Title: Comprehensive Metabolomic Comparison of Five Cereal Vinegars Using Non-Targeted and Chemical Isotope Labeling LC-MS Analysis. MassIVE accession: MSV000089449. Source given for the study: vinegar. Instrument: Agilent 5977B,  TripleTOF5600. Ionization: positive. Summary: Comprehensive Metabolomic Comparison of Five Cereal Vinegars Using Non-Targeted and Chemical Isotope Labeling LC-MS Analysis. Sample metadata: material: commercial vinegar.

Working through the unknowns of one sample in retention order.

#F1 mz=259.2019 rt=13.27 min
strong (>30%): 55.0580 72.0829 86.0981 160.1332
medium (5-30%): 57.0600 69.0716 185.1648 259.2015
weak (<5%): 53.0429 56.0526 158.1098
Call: The ion is C13H27N2O3+. Possibly formed in the source. Some main peaks are unassigned, so the spectrum may be mixed.

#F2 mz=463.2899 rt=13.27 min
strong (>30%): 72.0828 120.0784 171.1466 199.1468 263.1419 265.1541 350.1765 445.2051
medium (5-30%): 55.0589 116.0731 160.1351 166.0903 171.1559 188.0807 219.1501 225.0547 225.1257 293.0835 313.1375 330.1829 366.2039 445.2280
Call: Ion formula probably C24H39N4O5+.

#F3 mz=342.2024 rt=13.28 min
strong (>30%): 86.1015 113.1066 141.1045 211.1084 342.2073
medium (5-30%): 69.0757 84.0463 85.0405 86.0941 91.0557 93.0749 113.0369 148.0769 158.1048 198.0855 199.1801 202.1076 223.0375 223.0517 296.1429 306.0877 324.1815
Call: Low-mass fragments fit 113.1066 C6H13N2+, 85.0405 C3H5N2O+.

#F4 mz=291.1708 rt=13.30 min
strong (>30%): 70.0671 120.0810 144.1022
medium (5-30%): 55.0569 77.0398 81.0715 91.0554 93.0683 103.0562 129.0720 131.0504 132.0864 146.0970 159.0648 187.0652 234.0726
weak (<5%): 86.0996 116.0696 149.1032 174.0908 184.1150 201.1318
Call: Low-mass fragments fit 146.0970 C10H12N+, 120.0810 C8H10N+, 91.0554 C7H7+, 77.0398 C6H5+. Often a marker: 120.0810 (phenylalanine immonium); isomers are possible.

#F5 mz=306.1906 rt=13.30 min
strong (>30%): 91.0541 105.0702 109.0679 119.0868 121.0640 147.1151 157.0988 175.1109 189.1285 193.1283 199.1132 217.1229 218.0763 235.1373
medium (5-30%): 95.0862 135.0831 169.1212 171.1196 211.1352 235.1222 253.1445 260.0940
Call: Ion formula probably C14H28NO6+. Another ion of the same compound would help confirm this.

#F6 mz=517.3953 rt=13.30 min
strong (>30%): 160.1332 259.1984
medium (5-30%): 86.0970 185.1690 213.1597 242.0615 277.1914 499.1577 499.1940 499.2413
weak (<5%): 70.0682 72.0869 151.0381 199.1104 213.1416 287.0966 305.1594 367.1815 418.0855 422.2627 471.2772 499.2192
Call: Ion formula probably C26H53N4O6+. Another ion of the same compound would help confirm this.

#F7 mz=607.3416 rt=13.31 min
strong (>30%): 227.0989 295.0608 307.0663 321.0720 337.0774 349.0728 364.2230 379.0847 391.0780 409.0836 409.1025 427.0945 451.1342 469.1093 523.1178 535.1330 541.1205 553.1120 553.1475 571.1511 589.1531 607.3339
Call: No confident match or formula.

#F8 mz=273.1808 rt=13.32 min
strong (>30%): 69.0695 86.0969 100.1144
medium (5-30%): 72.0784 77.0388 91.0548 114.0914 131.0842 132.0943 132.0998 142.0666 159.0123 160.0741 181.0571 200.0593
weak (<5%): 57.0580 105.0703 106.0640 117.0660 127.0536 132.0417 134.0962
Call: Low-mass fragments fit 86.0969 C5H12N+, 69.0695 C5H9+. Often a marker: 86.0969 (leucine or isoleucine immonium); isomers are possible.
